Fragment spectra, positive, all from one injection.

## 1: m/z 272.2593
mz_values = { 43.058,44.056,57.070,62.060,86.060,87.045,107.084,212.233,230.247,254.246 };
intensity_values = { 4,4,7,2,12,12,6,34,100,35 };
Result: By mass alone: 87.045 C4H7O2+, 86.060 C4H8NO+, 57.070 C4H9+. Retention 459 s.

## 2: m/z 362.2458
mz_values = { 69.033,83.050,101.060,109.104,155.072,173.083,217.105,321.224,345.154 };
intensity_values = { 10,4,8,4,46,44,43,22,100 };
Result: Composition C20H37KNO2+; not identified further. Another ion of the same compound would help confirm this. Some main peaks are unassigned, so the spectrum may be mixed. Retention 463 s.

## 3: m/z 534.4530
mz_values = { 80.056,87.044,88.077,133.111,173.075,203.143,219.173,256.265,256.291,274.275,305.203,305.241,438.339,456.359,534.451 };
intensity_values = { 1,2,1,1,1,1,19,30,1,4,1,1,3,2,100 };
assignment = ["","C4H7O2+","","","","","","C16H34NO+","","C16H36NO2+","","","","","C33H60NO4+ (precursor)"]
Result: Tentative composition C33H60NO4+. This scan alone may not settle the call. Confidence 0.75. Retention 459 s.

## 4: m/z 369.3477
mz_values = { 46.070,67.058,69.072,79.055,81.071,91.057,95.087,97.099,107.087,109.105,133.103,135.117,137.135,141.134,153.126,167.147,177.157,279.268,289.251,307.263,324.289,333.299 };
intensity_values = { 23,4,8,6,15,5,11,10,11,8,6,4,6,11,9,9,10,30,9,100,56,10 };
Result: Precursor loses C2H7N to 324.289. By mass alone: 81.071 C6H9+, 79.055 C6H7+. Tentative formulas, best first: C22H45N2O2+ 0.14. Retention 462 s.

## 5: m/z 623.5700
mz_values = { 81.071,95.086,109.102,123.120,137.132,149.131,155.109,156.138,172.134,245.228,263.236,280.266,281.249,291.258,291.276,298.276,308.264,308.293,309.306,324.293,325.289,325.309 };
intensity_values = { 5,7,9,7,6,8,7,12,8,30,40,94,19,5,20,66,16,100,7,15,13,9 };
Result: By mass alone: 172.134 C9H18NO2+, 137.132 C10H17+, 109.102 C8H13+, 95.086 C7H11+, 81.071 C6H9+. Retention 456 s.

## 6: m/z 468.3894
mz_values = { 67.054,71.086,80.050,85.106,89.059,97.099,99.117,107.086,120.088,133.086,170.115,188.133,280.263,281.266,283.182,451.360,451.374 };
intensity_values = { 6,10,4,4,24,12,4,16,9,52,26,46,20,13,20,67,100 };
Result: Tentative composition C27H51N2O4+. What was isolated is the M+1 isotope of that ion. Retention 462 s.

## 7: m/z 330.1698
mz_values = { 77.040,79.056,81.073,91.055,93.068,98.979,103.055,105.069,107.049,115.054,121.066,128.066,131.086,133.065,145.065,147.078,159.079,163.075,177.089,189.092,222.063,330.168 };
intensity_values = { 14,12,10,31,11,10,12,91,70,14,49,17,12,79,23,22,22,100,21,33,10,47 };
assignment = ["","","","C7H7+","","","C8H7+","","C7H7O+","C9H7+","C8H9O+","","C10H11+ loss of C9H13NO4","C9H9O+ loss of C10H15NO3","C10H9O+ loss of C9H15NO3","","","C10H11O2+ loss of C9H13NO2","","C12H13O2+ loss of C7H11NO2","","C19H24NO4+ (precursor)"]
Result: Tentatively c1cc(OCC2CO2)ccc1Cc1ccc(OCC2CO2)cc1 or a related isomer (C19H20O4, [M+NH4]+). Likely class: Benzene and substituted derivatives. Confidence 0.56. Retention 456 s.
Ranked candidates for C19H20O4 [M+NH4]+: c1cc(OCC2CO2)ccc1Cc1ccc(OCC2CO2)cc1 (0.30); c1ccc(OCC2CO2)c(Cc2ccccc2OCC2CO2)c1 (0.12); c1ccc(OCC2CO2)c(Cc2ccc(OCC3CO3)cc2)c1 (0.07); other (0.51)

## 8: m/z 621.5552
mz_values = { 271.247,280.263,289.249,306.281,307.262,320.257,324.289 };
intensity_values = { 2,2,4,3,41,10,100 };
assignment = ["","","C15H33N2O3+","","C20H35O2+","C20H34NO2+","C20H38NO2+"]
Result: Tentative composition C38H73N2O4+. Confidence 0.61. Retention 457 s.

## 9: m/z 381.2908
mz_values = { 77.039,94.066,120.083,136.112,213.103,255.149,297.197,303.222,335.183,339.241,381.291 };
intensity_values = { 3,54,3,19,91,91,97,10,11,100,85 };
assignment = ["","C6H8N+","","C9H14N+","C13H13N2O+ loss of C12H24","C16H19N2O+ loss of C9H18","C19H25N2O+ loss of C6H12","","","C22H31N2O+ loss of C3H6","C25H37N2O+ (precursor)"]
Result: Tentatively 1,3-bis[2,6-di(propan-2-yl)phenyl]urea, CC(C)c1cccc(C(C)C)c1NC(=O)Nc1c(C(C)C)cccc1C(C)C or a related isomer (C25H36N2O, [M+H]+). Likely class: Benzene and substituted derivatives. Confidence 0.52. Retention 459 s.
Ranked candidates for C25H36N2O [M+H]+: 1,3-bis[2,6-di(propan-2-yl)phenyl]urea, CC(C)c1cccc(C(C)C)c1NC(=O)Nc1c(C(C)C)cccc1C(C)C (0.37); other (0.63)

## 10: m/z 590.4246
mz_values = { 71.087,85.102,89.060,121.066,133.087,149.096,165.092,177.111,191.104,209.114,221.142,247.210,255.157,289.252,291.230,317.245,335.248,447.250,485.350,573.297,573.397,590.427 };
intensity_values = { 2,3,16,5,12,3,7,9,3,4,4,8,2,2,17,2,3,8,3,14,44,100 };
assignment = ["","C6H13+","","C8H9O+","","C10H13O+","C10H13O2+","","","","","","C14H23O4+","C20H33O+","","","","","","","C31H57O9+ loss of NH3","C31H60NO9+ (precursor)"]
Result: Ion C31H60NO9+, likely [M+NH4]+ of C31H56O9; structure open. Confidence 0.75. Retention 458 s.
Ranked candidates for C31H56O9 [M+NH4]+: CCCCCCC(C)(C)c1ccc(OCCOCCOCCOCCOCCOCCOCCOCCO)cc1 (0.19); CCCCCCCCCc1ccc(OCCOCCOCCOCCOCCOCCOCCOCCO)cc1 (0.18); other (0.63)

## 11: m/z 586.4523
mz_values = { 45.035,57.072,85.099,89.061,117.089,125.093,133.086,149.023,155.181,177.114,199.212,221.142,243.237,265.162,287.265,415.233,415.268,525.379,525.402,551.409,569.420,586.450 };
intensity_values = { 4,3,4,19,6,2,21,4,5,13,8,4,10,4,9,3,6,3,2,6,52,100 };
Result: Composition C29H64NO10+; not identified further. This scan alone may not settle the call. Retention 454 s.

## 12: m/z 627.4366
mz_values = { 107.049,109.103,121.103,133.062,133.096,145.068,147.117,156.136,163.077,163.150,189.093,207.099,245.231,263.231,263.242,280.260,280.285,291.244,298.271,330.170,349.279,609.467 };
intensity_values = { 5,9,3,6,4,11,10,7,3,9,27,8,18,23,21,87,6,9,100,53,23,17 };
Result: By mass alone: 163.150 C12H19+, 147.117 C11H15+. Retention 458 s.

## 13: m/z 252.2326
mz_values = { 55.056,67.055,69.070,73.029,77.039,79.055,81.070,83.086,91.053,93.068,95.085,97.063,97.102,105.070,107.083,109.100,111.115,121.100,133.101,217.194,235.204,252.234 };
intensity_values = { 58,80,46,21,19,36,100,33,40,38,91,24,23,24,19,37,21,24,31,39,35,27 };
assignment = ["","C5H7+ loss of C11H23NO","C5H9+ loss of C11H21NO","","C6H5+ loss of C10H25NO","C6H7+ loss of C10H23NO","C6H9+ loss of C10H21NO","C6H11+ loss of C10H19NO","C7H7+ loss of C9H23NO","","C7H11+ loss of C9H19NO","","C7H13+ loss of C9H17NO","C8H9+ loss of C8H21NO","","","","C9H13+ loss of C7H17NO","C10H13+ loss of C6H17NO","C16H25+ loss of H2O + NH3","C16H27O+ loss of NH3","C16H30NO+ (precursor)"]
Result: Tentatively the lipid FA 16:2 amide (C16H29NO, [M+H]+). Confidence 0.53. Retention 462 s.

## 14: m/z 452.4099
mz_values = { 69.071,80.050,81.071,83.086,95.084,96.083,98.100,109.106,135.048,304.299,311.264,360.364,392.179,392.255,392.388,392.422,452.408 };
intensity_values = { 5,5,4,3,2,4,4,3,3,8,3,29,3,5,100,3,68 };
assignment = ["","C5H6N+","","","","","","","","C21H38N+ loss of C7H16O3","","C25H46N+ loss of C3H8O3","","","C26H50NO+ loss of C2H4O2","","C28H54NO3+ (precursor)"]
Result: Ion C28H54NO3+, likely [M+H]+ of C28H53NO3; structure open. Confidence 0.73. Retention 463 s.

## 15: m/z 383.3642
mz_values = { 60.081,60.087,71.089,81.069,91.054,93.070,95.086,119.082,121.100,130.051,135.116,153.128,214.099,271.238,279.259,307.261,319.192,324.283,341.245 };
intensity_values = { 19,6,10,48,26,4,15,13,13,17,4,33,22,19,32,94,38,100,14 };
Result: By mass alone: 95.086 C7H11+, 60.081 C3H10N+. Retention 462 s.

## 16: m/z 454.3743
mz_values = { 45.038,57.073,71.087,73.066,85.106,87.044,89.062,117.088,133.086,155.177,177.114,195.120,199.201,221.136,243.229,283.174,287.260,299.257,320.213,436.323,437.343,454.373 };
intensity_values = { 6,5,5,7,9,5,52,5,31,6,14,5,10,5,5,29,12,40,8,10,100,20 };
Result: Composition C23H52NO7+; not identified further. This scan alone may not settle the call. Retention 460 s.

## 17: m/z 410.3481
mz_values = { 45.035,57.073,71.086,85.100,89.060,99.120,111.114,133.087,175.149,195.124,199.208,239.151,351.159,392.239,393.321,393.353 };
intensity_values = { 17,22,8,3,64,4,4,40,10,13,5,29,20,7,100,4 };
assignment = ["","","C5H11+","","","","","","C13H19+","C8H19O5+","","","","","C21H45O6+ loss of NH3",""]
Result: Tentatively 2-[2-[2-[2-(2-undecoxyethoxy)ethoxy]ethoxy]ethoxy]ethanol, CCCCCCCCCCCOCCOCCOCCOCCOCCO or a related isomer (C21H44O6, [M+NH4]+). Likely class: Organooxygen compounds. Confidence 0.54. Retention 462 s.
Ranked candidates for C21H44O6 [M+NH4]+: 2-[2-[2-[2-(2-undecoxyethoxy)ethoxy]ethoxy]ethoxy]ethanol, CCCCCCCCCCCOCCOCCOCCOCCOCCO (0.54); CC(C)CCCCCCCCOCCOCCOCCOCCOCCO (0.06); CCCCCCCC(C)CCOCCOCCOCCOCCOCCO (0.05); CCC(C)CCCCCCCOCCOCCOCCOCCOCCO (0.05); other (0.30)

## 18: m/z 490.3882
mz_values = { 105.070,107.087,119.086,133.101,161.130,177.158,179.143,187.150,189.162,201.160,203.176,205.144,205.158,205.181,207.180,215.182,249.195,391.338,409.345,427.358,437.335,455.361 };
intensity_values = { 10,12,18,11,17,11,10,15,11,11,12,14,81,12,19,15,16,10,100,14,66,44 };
assignment = ["C8H9+","C8H11+","C9H11+","C10H13+","","","C12H19O+","","","","","C10H21O4+","C14H21O+","C11H25O3+","","","","C29H43+ loss of CH9NO4","C29H45O+ loss of CH7NO3","C29H47O2+ loss of CH5NO2","",""]
Result: Ion C30H52NO4+, likely [M+NH4]+ of C30H48O4; structure open. Confidence 0.77. Retention 455 s.

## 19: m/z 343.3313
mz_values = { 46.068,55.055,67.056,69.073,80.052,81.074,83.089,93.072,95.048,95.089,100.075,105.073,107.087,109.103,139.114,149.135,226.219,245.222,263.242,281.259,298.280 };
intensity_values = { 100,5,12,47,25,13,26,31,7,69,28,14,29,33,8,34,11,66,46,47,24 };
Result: By mass alone: 107.087 C8H11+, 55.055 C4H7+. Retention 454 s.

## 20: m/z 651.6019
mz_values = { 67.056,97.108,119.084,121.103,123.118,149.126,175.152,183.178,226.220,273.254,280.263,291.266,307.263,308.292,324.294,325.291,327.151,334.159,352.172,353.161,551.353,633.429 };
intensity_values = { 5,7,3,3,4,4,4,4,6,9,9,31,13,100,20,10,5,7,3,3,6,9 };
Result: Tentative composition C40H79N2O4+. Retention 460 s.

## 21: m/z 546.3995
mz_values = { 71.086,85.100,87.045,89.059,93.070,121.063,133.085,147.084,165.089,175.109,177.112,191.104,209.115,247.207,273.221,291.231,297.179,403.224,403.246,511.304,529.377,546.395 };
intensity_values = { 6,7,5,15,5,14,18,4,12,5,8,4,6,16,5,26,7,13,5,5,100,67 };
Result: By mass alone: 89.059 C4H9O2+, 85.100 C6H13+, 71.086 C5H11+. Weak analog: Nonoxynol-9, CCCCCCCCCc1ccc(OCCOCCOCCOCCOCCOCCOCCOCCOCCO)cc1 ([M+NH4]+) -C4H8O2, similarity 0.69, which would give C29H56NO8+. Retention 460 s.

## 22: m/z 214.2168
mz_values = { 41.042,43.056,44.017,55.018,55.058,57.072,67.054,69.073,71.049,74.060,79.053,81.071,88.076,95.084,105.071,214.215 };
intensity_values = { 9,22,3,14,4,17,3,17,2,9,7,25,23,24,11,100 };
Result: Ion C13H28NO+, likely [M+H]+ of C13H27NO; structure open. Retention 455 s.

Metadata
Acquired on: TripleTOF 5600
Run type: pooled QC
Method: positive mode, TripleTOF 5600
Dataset: Nitrogen deposition soil samples
